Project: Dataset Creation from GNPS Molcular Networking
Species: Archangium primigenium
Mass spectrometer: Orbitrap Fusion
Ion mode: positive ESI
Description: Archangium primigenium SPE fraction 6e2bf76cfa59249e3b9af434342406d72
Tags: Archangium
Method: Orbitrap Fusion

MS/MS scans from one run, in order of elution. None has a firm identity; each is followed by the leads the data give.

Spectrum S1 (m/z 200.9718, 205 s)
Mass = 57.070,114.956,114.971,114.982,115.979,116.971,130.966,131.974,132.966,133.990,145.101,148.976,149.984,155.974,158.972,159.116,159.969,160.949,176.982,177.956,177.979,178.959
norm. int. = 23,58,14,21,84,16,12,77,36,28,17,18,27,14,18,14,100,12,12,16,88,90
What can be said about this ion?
Likely inorganic or metal-containing ion. Confidence 0.80.

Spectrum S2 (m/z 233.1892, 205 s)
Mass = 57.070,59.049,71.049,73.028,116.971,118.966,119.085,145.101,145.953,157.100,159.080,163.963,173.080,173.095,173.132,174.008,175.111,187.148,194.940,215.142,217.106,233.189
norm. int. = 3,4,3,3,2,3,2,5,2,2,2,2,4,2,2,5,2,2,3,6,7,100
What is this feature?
Tentative composition C16H25O+. The call may need more than this one scan.

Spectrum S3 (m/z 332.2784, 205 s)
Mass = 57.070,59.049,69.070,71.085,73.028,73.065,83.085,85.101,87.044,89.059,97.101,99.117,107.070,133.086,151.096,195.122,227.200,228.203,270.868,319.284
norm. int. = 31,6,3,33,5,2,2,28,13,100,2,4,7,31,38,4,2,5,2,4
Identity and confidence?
Tentative composition C18H38NO4+. This ion alone may not settle the call. Confidence 0.72.
Fragment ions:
57.070: C4H9+
59.049: C3H7O+
71.085: C5H11+
73.028: C3H5O2+
85.101: C6H13+
87.044: C4H7O2+
107.070: C4H11O3+
151.096: C6H15O4+

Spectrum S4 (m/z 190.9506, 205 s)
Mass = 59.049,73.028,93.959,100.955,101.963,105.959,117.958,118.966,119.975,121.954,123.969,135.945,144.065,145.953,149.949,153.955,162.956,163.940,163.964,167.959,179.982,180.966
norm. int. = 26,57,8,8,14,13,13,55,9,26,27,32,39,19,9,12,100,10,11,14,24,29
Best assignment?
Likely inorganic or metal-containing ion. Confidence 0.80.

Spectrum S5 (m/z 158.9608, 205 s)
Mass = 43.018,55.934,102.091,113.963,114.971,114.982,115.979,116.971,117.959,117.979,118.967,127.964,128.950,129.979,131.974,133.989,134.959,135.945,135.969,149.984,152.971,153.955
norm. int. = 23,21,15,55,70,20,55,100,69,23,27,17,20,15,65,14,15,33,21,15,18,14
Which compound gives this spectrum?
Likely inorganic or metal-containing ion. Confidence 0.80.

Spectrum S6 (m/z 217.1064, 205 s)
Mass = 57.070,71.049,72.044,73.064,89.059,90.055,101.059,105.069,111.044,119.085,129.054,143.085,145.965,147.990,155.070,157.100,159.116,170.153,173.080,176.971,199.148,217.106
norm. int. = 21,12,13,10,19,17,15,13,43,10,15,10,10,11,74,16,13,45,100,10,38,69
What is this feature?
Tentative composition C10H17O5+. A better scan would help confirm this. Confidence 0.77.
Fragment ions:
57.070: C4H9+
71.049: C4H7O+
73.064: C4H9O+
89.059: C4H9O2+
101.059: C5H9O2+
105.069: C8H9+
111.044: C6H7O2+
119.085: C9H11+ (loss of CH6O5)
129.054: C6H9O3+ (loss of C4H8O2)
155.070: C8H11O3+ (loss of C2H6O2)
173.080: C8H13O4+ (loss of C2H4O)
217.106: C10H17O5+ precursor

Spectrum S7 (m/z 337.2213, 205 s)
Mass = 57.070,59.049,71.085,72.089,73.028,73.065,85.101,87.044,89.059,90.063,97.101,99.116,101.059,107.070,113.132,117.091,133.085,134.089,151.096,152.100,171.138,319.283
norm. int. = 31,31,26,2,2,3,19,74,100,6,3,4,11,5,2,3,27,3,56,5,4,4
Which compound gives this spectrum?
Ion C16H33O7+, likely [M+H]+ of C16H32O7; structure open. Confidence 0.88.
Fragment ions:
57.070: C4H9+
59.049: C3H7O+
71.085: C5H11+
85.101: C6H13+
87.044: C4H7O2+
89.059: C4H9O2+
101.059: C5H9O2+
107.070: C4H11O3+
133.085: C6H13O3+
151.096: C6H15O4+

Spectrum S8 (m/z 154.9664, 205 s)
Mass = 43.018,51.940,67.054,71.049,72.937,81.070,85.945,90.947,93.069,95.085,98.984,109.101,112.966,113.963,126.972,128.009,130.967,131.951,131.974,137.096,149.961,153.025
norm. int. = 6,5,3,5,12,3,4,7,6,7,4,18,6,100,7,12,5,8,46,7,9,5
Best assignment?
Probably not a sample metabolite as such: iron adduct ion, FeC4H5NO2+. Confidence 0.97.

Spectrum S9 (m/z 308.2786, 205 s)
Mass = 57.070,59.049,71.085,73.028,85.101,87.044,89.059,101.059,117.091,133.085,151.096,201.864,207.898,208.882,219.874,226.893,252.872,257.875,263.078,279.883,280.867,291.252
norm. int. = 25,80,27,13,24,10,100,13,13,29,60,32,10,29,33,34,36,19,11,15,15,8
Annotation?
Tentatively 2-[2-(2-decoxyethoxy)ethoxy]ethanol, CCCCCCCCCCOCCOCCOCCO or a related isomer (C16H34O4, [M+NH4]+). Class: Organooxygen compounds. Confidence 0.51.
Fragment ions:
57.070: C4H9+
59.049: C3H7O+
71.085: C5H11+
73.028: C3H5O2+
85.101: C6H13+
87.044: C4H7O2+
101.059: C5H9O2+
117.091: C6H13O2+
151.096: C6H15O4+
291.252: C16H35O4+ (loss of NH3)
Chance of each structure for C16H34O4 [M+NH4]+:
2-[2-(2-decoxyethoxy)ethoxy]ethanol, CCCCCCCCCCOCCOCCOCCO: 13%
other: 87%

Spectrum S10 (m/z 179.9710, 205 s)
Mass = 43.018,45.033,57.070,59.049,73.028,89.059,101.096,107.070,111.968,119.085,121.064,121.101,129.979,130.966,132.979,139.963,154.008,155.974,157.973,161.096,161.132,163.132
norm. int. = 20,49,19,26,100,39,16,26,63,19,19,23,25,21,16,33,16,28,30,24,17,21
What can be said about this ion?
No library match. No formula scored well. Low-mass fragments fit 43.018 C2H3O+.

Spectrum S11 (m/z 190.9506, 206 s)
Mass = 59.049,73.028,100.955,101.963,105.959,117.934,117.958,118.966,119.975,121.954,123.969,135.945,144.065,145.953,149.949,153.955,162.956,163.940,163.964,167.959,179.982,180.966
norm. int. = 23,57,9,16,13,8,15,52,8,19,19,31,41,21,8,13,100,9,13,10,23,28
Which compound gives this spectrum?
Likely inorganic or metal-containing ion. Confidence 0.80.

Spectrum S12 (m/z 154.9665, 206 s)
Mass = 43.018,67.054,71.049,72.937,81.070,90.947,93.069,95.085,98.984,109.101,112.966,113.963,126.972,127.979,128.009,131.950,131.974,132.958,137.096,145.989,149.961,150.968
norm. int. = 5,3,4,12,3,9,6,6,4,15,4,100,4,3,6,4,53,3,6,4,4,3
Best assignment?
Probably not a sample metabolite as such: iron adduct ion, FeC4H5NO2+. Confidence 0.97.

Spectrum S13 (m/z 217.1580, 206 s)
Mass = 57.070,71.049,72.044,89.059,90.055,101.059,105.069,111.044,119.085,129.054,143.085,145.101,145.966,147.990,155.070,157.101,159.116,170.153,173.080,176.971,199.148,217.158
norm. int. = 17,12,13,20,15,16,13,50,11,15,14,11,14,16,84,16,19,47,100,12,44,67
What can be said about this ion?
Tentative composition C15H21O+. Much of the strong signal is not assigned to this ion.

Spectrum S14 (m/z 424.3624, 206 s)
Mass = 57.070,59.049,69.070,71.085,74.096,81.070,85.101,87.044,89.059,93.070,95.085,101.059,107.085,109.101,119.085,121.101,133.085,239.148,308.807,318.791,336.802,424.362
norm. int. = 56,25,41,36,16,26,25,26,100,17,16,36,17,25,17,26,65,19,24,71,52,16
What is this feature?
Tentatively Laureth-5, CCCCCCCCCCCCOCCOCCOCCOCCOCCO or a related isomer (C22H46O6, [M+NH4]+). A better scan would help confirm this. Confidence 0.68.
Fragment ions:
57.070: C4H9+
59.049: C3H7O+
69.070: C5H9+
71.085: C5H11+
81.070: C6H9+
85.101: C6H13+
87.044: C4H7O2+
93.070: C7H9+
95.085: C7H11+
101.059: C5H9O2+
107.085: C8H11+
109.101: C8H13+
119.085: C9H11+
121.101: C9H13+
239.148: C10H23O6+
424.362: C22H50NO6+ precursor
Chance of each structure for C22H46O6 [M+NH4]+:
Laureth-5, CCCCCCCCCCCCOCCOCCOCCOCCOCCO: 38%
other: 62%

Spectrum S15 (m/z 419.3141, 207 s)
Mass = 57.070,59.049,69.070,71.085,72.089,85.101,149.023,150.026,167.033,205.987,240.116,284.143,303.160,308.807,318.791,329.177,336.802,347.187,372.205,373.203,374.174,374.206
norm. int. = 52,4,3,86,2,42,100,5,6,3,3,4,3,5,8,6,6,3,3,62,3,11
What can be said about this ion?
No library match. No formula scored well. Low-mass fragments fit 85.101 C6H13+, 71.085 C5H11+, 57.070 C4H9+.

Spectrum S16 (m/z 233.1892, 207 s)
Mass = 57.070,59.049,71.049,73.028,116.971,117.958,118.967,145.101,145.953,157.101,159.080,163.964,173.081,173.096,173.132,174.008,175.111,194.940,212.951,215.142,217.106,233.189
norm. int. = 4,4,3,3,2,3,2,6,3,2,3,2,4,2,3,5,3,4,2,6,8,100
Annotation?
Tentative composition C16H25O+. The call may need more than this one scan.

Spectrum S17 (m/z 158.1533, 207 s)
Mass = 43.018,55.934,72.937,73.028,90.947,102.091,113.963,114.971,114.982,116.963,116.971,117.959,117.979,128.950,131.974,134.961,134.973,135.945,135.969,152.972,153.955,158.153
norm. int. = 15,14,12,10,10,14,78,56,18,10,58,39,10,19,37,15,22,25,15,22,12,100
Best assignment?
Ion C9H20NO+, likely [M+H]+ of C9H19NO; structure open. Much of the strong signal is not assigned to this ion.

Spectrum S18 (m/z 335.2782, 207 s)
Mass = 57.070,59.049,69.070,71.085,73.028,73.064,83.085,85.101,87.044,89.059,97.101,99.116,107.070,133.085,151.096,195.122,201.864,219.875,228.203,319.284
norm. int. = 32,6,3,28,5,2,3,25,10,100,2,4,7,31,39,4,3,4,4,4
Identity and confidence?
Tentatively 2-[2-[2-(2-decoxyethoxy)ethoxy]ethoxy]ethanol, CCCCCCCCCCOCCOCCOCCOCCO or a related isomer (C18H38O5, [M+H]+). Class: Organooxygen compounds. Confidence 0.68.
Fragment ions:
57.070: C4H9+
59.049: C3H7O+
71.085: C5H11+
73.028: C3H5O2+
85.101: C6H13+
87.044: C4H7O2+
99.116: C7H15+
107.070: C4H11O3+
151.096: C6H15O4+
195.122: C8H19O5+
Chance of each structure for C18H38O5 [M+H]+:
2-[2-[2-(2-decoxyethoxy)ethoxy]ethoxy]ethanol, CCCCCCCCCCOCCOCCOCCOCCO: 68%
other: 32%

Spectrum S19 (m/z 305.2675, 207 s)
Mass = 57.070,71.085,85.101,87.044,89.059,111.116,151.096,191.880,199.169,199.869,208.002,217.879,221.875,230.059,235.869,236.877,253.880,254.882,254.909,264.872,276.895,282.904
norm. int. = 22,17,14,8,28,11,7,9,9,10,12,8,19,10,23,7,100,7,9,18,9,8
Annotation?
Composition C17H37O4+; not identified further. A better scan would help confirm this. Much of the strong signal is not assigned to this ion.

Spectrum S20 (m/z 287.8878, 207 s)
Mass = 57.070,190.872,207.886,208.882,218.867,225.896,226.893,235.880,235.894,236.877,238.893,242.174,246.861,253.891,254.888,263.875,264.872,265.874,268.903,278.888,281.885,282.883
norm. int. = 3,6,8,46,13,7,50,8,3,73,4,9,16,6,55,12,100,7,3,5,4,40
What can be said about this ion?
Likely inorganic or metal-containing ion. Confidence 0.80.

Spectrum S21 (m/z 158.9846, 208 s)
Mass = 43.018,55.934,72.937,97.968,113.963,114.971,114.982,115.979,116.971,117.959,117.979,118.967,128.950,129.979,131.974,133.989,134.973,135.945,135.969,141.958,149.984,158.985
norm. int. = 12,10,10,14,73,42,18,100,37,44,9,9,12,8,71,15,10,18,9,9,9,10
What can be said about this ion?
Likely inorganic or metal-containing ion. Confidence 0.80.

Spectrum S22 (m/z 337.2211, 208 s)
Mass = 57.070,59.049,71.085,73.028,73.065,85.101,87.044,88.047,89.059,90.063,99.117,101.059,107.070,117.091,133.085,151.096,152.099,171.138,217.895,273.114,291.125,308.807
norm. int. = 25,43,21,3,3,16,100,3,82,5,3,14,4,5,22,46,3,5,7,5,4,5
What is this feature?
Ion C16H33O7+, likely [M+H]+ of C16H32O7; structure open. Confidence 0.87.
Fragment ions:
57.070: C4H9+
59.049: C3H7O+
71.085: C5H11+
85.101: C6H13+
87.044: C4H7O2+
89.059: C4H9O2+
101.059: C5H9O2+
117.091: C6H13O2+
133.085: C6H13O3+
151.096: C6H15O4+
171.138: C10H19O2+
